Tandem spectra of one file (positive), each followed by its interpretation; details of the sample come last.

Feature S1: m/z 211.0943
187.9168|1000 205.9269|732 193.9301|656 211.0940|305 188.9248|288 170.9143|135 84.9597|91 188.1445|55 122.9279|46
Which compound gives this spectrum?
Reads as inorganic or metal-containing ion. Retention time: 47 s.

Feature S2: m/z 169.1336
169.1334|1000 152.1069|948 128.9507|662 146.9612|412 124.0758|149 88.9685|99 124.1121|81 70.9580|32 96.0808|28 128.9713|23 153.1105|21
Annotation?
Best ion formula, uncertain: C9H17N2O+. This ion alone may not settle the call. Retention time: 70 s.

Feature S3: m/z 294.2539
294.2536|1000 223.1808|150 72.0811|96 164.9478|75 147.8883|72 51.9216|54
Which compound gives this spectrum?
Likely formula C17H31N3O ([M+H]+, ion C17H32N3O+). Retention time: 169 s.
Peaks: 294.2536 precursor; 223.1808 C13H23N2O+; 72.0811 C4H10N+

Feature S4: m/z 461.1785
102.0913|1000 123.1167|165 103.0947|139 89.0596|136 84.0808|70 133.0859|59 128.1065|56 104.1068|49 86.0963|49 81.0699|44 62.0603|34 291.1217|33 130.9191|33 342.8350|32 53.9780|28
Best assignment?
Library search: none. No formula scored well. By mass alone: 133.0859 C6H13O3+, 123.1167 C9H15+, 102.0913 C5H12NO+, 89.0596 C4H9O2+, 84.0808 C5H10N+. Retention time: 180 s.

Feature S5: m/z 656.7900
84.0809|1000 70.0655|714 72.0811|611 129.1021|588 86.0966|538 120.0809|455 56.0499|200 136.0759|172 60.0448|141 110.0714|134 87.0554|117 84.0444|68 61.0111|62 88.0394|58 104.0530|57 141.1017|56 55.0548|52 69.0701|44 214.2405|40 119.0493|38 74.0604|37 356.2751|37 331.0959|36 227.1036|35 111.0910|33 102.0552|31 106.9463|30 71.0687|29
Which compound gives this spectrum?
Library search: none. No formula scored well. By mass alone: 136.0759 C8H10NO+, 129.1021 C6H13N2O+, 120.0809 C8H10N+, 110.0714 C5H8N3+, 88.0394 C3H6NO2+, 87.0554 C3H7N2O+, 86.0966 C5H12N+, 84.0809 C5H10N+, 84.0444 C4H6NO+, 72.0811 C4H10N+, 70.0655 C4H8N+, 60.0448 C2H6NO+, 56.0499 C3H6N+, 55.0548 C4H7+. Retention time: 254 s.

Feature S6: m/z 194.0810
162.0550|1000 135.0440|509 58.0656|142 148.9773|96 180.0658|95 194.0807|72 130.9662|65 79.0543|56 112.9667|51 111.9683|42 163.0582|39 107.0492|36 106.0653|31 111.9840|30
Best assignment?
Likely formula C10H11NO3 ([M+H]+, ion C10H12NO3+). Retention time: 258 s.
Peaks: 194.0807 precursor; 180.0658 C9H10NO3+; 162.0550 C9H8NO2+; 135.0440 C8H7O2+; 79.0543 C6H7+; 58.0656 C3H8N+

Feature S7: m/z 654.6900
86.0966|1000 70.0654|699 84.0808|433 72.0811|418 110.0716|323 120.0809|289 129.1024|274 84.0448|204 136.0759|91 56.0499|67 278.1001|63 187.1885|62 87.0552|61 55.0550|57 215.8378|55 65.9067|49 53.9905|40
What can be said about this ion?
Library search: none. Formula candidates: C46H88N+ (score 0.80, explains 53%). By mass alone: 120.0809 C8H10N+, 86.0966 C5H12N+, 84.0808 C5H10N+, 72.0811 C4H10N+, 70.0654 C4H8N+, 56.0499 C3H6N+. Retention time: 267 s.

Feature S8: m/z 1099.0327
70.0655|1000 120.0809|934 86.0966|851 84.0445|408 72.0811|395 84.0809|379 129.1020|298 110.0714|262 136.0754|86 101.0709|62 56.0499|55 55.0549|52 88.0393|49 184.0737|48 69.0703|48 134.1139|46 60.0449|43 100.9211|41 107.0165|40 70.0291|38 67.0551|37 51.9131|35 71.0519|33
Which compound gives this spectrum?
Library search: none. No formula scored well. By mass alone: 136.0754 C8H10NO+, 129.1020 C6H13N2O+, 120.0809 C8H10N+, 110.0714 C5H8N3+, 101.0709 C4H9N2O+, 86.0966 C5H12N+, 84.0809 C5H10N+, 84.0445 C4H6NO+, 72.0811 C4H10N+, 70.0655 C4H8N+, 56.0499 C3H6N+, 55.0549 C4H7+. Retention time: 279 s.

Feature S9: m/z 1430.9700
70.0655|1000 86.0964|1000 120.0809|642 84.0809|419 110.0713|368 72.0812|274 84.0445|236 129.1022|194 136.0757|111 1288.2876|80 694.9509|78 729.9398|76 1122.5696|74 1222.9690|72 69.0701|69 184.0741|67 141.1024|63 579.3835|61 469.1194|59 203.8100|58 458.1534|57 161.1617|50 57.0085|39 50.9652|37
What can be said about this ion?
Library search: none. No formula scored well. By mass alone: 141.1024 C7H13N2O+, 136.0757 C8H10NO+, 129.1022 C6H13N2O+, 120.0809 C8H10N+, 110.0713 C5H8N3+, 86.0964 C5H12N+, 84.0809 C5H10N+, 84.0445 C4H6NO+, 72.0812 C4H10N+, 70.0655 C4H8N+, 69.0701 C5H9+. Retention time: 292 s.

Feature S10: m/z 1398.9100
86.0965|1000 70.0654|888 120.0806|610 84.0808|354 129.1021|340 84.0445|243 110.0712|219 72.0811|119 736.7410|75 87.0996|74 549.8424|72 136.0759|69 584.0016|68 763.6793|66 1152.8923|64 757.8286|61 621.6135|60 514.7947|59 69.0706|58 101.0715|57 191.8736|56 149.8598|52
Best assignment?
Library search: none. No formula scored well. By mass alone: 136.0759 C8H10NO+, 129.1021 C6H13N2O+, 120.0806 C8H10N+, 110.0712 C5H8N3+, 101.0715 C4H9N2O+, 86.0965 C5H12N+, 84.0808 C5H10N+, 84.0445 C4H6NO+, 72.0811 C4H10N+, 70.0654 C4H8N+. Retention time: 293 s.

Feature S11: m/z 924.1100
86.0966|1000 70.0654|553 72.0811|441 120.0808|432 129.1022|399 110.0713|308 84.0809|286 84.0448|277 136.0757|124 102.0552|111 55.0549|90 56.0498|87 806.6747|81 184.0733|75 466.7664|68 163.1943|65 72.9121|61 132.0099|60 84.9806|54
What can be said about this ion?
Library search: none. No formula scored well. By mass alone: 136.0757 C8H10NO+, 129.1022 C6H13N2O+, 120.0808 C8H10N+, 110.0713 C5H8N3+, 102.0552 C4H8NO2+, 86.0966 C5H12N+, 84.0809 C5H10N+, 84.0448 C4H6NO+, 72.0811 C4H10N+, 70.0654 C4H8N+, 56.0498 C3H6N+, 55.0549 C4H7+. Retention time: 314 s.

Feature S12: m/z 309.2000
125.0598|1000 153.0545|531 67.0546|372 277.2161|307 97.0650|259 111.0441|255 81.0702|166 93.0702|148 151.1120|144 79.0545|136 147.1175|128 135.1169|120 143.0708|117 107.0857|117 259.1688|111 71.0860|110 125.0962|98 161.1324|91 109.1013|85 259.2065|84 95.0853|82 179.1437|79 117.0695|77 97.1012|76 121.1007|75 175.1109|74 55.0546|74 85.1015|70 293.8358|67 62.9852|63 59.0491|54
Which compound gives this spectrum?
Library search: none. No formula scored well. By mass alone: 161.1324 C12H17+, 151.1120 C10H15O+, 135.1169 C10H15+, 125.0962 C8H13O+, 121.1007 C9H13+, 117.0695 C9H9+, 109.1013 C8H13+, 107.0857 C8H11+, 97.1012 C7H13+, 97.0650 C6H9O+, 95.0853 C7H11+, 93.0702 C7H9+, 85.1015 C6H13+, 81.0702 C6H9+, 79.0545 C6H7+, 71.0860 C5H11+, 67.0546 C5H7+, 59.0491 C3H7O+, 55.0546 C4H7+. Retention time: 354 s.

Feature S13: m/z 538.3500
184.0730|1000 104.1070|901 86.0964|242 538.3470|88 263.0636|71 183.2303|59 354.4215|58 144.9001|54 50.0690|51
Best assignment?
Likely the lipid LPC 18:1;O (C26H52NO8P, [M+H]+). Retention time: 371 s.
Peaks: 538.3470 precursor; 184.0730 C5H15NO4P+; 104.1070 C5H14NO+; 86.0964 C5H12N+

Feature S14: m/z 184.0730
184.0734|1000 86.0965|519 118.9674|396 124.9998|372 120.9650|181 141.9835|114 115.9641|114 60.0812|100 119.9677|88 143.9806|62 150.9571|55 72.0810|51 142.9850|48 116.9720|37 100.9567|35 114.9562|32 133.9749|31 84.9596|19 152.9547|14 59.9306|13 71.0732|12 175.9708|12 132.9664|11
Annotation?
[M]+ of C5H15NO4P, probably Phosphocholine, C[N+](C)(C)CCOP(=O)([O-])O. Retention time: 405 s.

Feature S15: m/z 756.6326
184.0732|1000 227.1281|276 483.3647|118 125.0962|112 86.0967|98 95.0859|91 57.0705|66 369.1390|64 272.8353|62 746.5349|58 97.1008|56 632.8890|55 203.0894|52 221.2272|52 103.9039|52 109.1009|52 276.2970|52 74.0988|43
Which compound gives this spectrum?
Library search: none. No formula scored well. By mass alone: 125.0962 C8H13O+, 109.1009 C8H13+, 97.1008 C7H13+, 95.0859 C7H11+, 86.0967 C5H12N+, 57.0705 C4H9+. Retention time: 561 s.

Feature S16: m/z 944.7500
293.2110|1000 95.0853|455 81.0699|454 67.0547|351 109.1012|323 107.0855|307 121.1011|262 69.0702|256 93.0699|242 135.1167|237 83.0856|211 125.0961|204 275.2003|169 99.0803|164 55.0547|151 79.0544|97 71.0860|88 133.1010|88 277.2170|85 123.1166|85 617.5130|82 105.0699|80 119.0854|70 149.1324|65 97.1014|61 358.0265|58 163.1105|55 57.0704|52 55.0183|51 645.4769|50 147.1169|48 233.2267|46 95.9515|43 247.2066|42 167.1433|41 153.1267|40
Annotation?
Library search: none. No formula scored well. By mass alone: 149.1324 C11H17+, 135.1167 C10H15+, 133.1010 C10H13+, 125.0961 C8H13O+, 123.1166 C9H15+, 121.1011 C9H13+, 119.0854 C9H11+, 109.1012 C8H13+, 107.0855 C8H11+, 105.0699 C8H9+, 99.0803 C6H11O+, 97.1014 C7H13+, 95.0853 C7H11+, 93.0699 C7H9+, 83.0856 C6H11+, 81.0699 C6H9+, 79.0544 C6H7+, 71.0860 C5H11+, 69.0702 C5H9+, 67.0547 C5H7+, 57.0704 C4H9+, 55.0547 C4H7+, 55.0183 C3H3O+. Retention time: 585 s.

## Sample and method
Sample origin: Mus musculus
Acquired on: Q Exactive
Preparation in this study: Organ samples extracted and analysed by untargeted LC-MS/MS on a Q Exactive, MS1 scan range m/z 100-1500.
Material: heart
Sex: female
Data set: ABX 3D Mouse Plates 22-28
